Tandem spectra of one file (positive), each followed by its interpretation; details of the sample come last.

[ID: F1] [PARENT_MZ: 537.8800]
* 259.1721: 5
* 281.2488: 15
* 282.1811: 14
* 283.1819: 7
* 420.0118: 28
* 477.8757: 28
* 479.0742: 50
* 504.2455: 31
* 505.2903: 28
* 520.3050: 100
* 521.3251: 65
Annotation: Reads as inorganic or metal-containing ion. This scan alone may not settle the call. Confidence 0.78. Elutes at 89.6 min.

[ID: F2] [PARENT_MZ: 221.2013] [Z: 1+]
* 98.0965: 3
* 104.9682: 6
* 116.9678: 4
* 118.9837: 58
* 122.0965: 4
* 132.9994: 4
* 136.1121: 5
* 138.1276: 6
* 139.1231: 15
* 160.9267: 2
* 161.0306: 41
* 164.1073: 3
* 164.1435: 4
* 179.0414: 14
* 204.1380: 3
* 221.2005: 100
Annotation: Fragments with one fitting formula: 164.1435 C11H18N+, 139.1231 C8H15N2+, 138.1276 C9H16N+, 136.1121 C9H14N+, 122.0965 C8H12N+, 98.0965 C6H12N+. Formula: undetermined. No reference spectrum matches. Elutes at 89.2 min.

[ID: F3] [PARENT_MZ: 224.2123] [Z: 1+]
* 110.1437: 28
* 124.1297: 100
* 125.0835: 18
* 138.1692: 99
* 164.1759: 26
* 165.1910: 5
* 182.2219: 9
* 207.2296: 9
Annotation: Composition C13H26N3+; not identified further. This scan alone may not settle the call. Some main peaks are unassigned, so the spectrum may be mixed. Elutes at 89.5 min.

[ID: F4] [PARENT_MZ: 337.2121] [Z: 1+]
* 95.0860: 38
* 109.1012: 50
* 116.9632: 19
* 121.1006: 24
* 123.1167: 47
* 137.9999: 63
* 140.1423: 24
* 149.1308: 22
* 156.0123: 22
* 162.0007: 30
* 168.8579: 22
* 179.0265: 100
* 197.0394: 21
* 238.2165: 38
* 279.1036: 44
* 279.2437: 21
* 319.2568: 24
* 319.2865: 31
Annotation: Fragments with one fitting formula: 140.1423 C9H18N+, 123.1167 C9H15+, 121.1006 C9H13+, 109.1012 C8H13+, 95.0860 C7H11+. Formula: undetermined. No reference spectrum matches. Elutes at 89.9 min.

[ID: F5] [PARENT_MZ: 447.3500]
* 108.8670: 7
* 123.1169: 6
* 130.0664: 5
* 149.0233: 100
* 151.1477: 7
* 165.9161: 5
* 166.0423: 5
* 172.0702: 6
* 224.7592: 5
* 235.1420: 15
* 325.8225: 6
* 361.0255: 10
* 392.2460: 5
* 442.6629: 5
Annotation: Fragments with one fitting formula: 151.1477 C11H19+, 123.1169 C9H15+. Formula: undetermined. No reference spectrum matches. Elutes at 89.8 min.

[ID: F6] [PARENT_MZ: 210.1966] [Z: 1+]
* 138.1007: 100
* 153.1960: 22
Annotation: Composition C12H24N3+; not identified further. This scan alone may not settle the call. Some main peaks are unassigned, so the spectrum may be mixed. Elutes at 90.0 min.

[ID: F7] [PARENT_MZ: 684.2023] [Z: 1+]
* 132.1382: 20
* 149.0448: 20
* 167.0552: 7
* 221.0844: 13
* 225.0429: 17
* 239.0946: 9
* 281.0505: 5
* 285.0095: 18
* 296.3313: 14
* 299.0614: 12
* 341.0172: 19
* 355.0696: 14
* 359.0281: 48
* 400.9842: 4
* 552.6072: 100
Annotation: Reads as siloxane background ion. Confidence 0.95. Elutes at 90.0 min.

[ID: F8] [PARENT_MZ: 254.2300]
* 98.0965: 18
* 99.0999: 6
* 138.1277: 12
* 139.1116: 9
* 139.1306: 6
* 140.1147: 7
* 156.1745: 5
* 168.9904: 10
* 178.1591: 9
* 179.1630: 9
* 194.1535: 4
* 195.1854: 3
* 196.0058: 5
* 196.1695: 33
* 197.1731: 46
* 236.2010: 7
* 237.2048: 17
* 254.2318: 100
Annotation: Best ion formula, uncertain: C15H29N2O+. The selected precursor is its M+1 isotope peak. Elutes at 89.3 min.

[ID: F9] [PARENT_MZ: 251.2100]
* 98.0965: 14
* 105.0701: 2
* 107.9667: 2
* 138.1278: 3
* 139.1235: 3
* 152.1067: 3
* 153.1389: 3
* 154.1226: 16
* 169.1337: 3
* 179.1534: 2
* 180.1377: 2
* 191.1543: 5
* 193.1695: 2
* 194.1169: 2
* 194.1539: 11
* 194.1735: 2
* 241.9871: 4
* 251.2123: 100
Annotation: Tentative formulas, best first: C15H27N2O+ 0.63. Top candidate: [M+H]+ of C15H26N2O. If C15H27N2O+: fragments: 194.1539 C12H20NO+, 193.1695 C12H21N2+, 191.1543 C12H19N2+, 180.1377 C11H18NO+, 179.1534 C11H19N2+, 169.1337 C9H17N2O+, 154.1226 C9H16NO+, 153.1389 C9H17N2+, 152.1067 C9H14NO+, 139.1235 C8H15N2+, 138.1278 C9H16N+, 105.0701 C8H9+, 98.0965 C6H12N+. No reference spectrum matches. Elutes at 89.3 min.

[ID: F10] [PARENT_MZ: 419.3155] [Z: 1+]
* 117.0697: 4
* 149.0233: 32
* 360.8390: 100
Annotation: Ion C26H43O4+, likely [M+H]+ of C26H42O4; structure open. Some main peaks are unassigned, so the spectrum may be mixed. Elutes at 89.7 min.

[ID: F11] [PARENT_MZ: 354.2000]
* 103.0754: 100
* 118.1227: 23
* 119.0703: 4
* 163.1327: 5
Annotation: Fragments with one fitting formula: 163.1327 C8H19O3+, 118.1227 C6H16NO+. Tentative formulas, best first: C17H28N3O5+ 0.10. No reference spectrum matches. Elutes at 89.7 min.

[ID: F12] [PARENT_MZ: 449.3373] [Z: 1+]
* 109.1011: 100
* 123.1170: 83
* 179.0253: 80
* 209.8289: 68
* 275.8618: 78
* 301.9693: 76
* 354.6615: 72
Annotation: Best ion formula, uncertain: C26H45N2O4+. Elutes at 89.8 min.

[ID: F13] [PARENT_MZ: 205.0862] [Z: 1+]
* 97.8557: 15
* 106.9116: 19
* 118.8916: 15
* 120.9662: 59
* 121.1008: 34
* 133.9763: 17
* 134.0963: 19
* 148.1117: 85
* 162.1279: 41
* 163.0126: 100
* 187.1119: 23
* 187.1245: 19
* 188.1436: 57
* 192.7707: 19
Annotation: Formula: undetermined. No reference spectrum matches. Elutes at 89.7 min.

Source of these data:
Sample origin: Homo sapiens
Acquired on: LTQ Orbitrap Velos
Preparation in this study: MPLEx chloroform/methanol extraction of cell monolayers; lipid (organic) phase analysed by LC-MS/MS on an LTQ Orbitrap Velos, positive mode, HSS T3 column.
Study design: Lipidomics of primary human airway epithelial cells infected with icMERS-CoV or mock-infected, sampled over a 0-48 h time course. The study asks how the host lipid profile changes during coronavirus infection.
Time: 48 h
Method: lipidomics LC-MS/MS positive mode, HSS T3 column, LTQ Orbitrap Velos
Treatment: mock infection
Material: primary human airway epithelial cells
Data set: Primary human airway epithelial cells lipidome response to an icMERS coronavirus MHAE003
